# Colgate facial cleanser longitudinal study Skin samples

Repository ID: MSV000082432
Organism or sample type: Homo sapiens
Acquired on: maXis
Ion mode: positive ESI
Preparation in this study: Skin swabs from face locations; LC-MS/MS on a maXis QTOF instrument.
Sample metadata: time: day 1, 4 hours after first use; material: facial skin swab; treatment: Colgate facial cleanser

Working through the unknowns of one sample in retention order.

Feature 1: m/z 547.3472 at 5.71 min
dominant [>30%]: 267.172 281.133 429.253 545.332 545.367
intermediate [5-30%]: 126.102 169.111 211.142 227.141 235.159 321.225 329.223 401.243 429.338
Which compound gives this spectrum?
Ion formula probably C26H52NaO10+. This ion alone may not settle the call.

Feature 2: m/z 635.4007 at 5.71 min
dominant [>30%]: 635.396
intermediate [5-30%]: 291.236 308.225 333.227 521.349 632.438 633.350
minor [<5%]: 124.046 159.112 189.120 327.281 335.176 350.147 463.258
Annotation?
Ion formula probably C30H60NaO12+. This ion alone may not settle the call.

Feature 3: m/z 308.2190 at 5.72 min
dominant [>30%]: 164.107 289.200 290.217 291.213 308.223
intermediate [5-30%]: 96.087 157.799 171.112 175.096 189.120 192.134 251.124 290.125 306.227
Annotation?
Composition C18H30NO3+; not identified further. This scan alone may not settle the call. Much of the strong signal is not assigned to this ion.

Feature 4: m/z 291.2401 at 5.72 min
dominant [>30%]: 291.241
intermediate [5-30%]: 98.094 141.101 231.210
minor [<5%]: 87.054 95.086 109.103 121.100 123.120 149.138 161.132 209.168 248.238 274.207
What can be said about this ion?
Ion formula probably C18H31N2O+. This scan alone may not settle the call.

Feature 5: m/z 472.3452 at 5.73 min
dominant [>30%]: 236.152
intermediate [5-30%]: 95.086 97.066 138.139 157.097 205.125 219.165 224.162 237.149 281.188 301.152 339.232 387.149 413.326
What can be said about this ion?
By mass alone: 95.086 C7H11+. No formula scored well. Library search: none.

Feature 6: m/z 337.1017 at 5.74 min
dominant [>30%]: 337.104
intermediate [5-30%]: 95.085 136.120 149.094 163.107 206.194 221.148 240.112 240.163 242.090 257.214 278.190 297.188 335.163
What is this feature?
Ion formula probably C18H18NaO5+. This ion alone may not settle the call.

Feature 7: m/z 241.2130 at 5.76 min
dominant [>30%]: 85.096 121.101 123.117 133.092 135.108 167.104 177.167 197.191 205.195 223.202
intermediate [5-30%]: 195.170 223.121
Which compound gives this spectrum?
Neutral losses: H2O to 223.202, C2H6O to 195.170. No formula scored well. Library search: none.

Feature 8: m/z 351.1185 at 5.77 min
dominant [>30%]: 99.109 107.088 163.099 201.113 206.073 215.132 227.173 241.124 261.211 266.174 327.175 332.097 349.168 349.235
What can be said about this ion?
Ion formula probably C19H20NaO5+. This ion alone may not settle the call.

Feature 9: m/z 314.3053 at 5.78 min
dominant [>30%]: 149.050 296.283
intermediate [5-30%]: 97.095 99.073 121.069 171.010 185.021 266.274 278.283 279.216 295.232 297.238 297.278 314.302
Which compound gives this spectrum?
Ion formula probably C19H40NO2+. Much of the strong signal is not assigned to this ion.

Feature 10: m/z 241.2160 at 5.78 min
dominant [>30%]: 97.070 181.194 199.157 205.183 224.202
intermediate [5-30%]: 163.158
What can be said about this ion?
Composition C15H29O2+; not identified further. This scan alone may not settle the call. Much of the strong signal is not assigned to this ion.

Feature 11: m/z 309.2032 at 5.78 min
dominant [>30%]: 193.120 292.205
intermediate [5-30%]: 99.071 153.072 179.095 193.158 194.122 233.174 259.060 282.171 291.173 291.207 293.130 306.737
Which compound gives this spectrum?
Composition C18H29O4+; not identified further. This scan alone may not settle the call. Much of the strong signal is not assigned to this ion.

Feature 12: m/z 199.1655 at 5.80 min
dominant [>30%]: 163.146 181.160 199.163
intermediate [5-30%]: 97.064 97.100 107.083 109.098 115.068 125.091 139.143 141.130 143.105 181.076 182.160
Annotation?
No formula scored well. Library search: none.

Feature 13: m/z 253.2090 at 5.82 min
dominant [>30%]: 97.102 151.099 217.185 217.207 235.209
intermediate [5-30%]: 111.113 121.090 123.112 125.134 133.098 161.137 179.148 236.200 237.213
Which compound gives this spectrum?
No formula scored well. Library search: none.

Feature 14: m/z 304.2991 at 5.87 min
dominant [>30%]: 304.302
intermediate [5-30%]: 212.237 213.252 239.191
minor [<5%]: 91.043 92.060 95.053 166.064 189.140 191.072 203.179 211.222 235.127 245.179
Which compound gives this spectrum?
Composition C21H38N+; not identified further.

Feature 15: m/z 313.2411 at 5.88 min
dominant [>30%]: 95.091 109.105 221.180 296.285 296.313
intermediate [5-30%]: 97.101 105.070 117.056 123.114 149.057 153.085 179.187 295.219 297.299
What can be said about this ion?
By mass alone: 105.070 C8H9+, 97.101 C7H13+. No formula scored well. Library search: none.

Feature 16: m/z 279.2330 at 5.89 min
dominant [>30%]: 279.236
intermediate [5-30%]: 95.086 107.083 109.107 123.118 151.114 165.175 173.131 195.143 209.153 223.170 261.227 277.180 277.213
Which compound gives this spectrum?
Neutral losses: C4H8 to 223.170. By mass alone: 95.086 C7H11+. No formula scored well. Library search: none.

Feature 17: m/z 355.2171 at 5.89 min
dominant [>30%]: 107.070 [C4H11O3+]
intermediate [5-30%]: 89.060 [C4H9O2+] 111.080 [C7H11O+] 135.115 [C10H15+] 177.167 187.029 195.146 275.210 275.262 289.178 321.253 337.228 353.231 355.221
Which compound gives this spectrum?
[M+H]+ of C16H34O6S; a weak lead is 2-(2-dodecoxyethoxy)ethyl hydrogen sulfate, CCCCCCCCCCCCOCCOCCOS(=O)(=O)O or something close to it. This scan alone may not settle the call. Estimated probability 0.63.
Ranked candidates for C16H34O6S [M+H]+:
  0.63 2-(2-dodecoxyethoxy)ethyl hydrogen sulfate, CCCCCCCCCCCCOCCOCCOS(=O)(=O)O
  0.37 none of these

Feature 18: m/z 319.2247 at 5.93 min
dominant [>30%]: 273.183 [C18H25O2+ (C2H6O lost)]
intermediate [5-30%]: 123.106 211.156 245.174 246.196 249.198 259.186 274.186 275.203 299.183 301.191 317.173 317.204 317.314
What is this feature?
Ion C20H31O3+, likely [M+H]+ of C20H30O3; structure open. This scan alone may not settle the call. Estimated probability 0.79.
Ranked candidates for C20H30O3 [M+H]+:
  0.16 ethyl 8-(4-tert-butylphenyl)-8-oxooctanoate, CCOC(=O)CCCCCCC(=O)c1ccc(C(C)(C)C)cc1
  0.09 ethyl 7-oxo-7-(4-pentylphenyl)heptanoate, CCCCCc1ccc(C(=O)CCCCCC(=O)OCC)cc1
  0.75 none of these

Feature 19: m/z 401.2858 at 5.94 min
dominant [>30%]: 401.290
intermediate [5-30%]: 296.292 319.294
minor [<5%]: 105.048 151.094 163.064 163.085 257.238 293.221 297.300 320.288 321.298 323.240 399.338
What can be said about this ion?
Composition C20H42NaO6+; not identified further. This ion alone may not settle the call.

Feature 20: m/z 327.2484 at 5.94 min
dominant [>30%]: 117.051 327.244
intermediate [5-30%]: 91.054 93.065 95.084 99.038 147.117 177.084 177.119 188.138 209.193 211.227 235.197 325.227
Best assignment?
By mass alone: 91.054 C7H7+. Often a marker: 91.054 (benzyl or tropylium); isomers are possible. No formula scored well. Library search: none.

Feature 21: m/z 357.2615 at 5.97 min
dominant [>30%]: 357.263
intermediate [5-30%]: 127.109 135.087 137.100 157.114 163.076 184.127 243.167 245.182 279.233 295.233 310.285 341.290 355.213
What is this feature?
Ion formula probably C18H38NaO5+. This ion alone may not settle the call.

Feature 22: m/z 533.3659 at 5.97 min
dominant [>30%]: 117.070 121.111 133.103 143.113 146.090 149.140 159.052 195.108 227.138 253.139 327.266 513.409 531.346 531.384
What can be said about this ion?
Ion formula probably C26H54NaO9+. This ion alone may not settle the call.

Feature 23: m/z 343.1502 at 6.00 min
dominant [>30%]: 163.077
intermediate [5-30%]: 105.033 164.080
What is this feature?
Composition C20H23O5+; not identified further. This scan alone may not settle the call.

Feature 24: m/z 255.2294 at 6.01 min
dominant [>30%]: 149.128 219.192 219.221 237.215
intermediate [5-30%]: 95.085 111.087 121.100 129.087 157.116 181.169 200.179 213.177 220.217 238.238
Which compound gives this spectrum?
No formula scored well. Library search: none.

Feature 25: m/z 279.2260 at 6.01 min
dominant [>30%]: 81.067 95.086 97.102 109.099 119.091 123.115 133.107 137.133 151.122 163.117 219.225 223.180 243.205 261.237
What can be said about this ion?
Neutral losses: 2 H2O to 243.205. No formula scored well. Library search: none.

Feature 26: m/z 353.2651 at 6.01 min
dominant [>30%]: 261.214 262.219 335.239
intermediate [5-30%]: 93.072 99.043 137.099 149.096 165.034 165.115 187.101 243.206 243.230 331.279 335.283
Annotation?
Composition C21H37O4+; not identified further. This scan alone may not settle the call. Much of the strong signal is not assigned to this ion.

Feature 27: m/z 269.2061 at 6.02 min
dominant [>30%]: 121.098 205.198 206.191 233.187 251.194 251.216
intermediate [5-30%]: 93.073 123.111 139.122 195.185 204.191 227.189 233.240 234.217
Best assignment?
No formula scored well. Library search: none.

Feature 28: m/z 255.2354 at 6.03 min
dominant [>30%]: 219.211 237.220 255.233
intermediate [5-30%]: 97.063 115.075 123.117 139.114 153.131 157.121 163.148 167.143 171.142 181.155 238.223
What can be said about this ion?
No formula scored well. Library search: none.

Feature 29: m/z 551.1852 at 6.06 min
dominant [>30%]: 149.060 [C9H9O2+] 193.088 341.102 [C19H17O6+]
intermediate [5-30%]: 105.031 109.103 133.086 [C6H13O3+] 150.064 177.116 243.149 351.144 [C18H23O7+] 548.373 549.293 549.356 549.400
Annotation?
Ion C30H31O10+, likely [M+H]+ of C30H30O10; structure open. This scan alone may not settle the call. Estimated probability 0.80.
Ranked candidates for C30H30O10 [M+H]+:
  0.16 O=C(OCCOCCOC(=O)c1ccccc1C(=O)OCCOCCOC(=O)c1ccccc1)c1ccccc1 (in silico)
  0.84 none of these
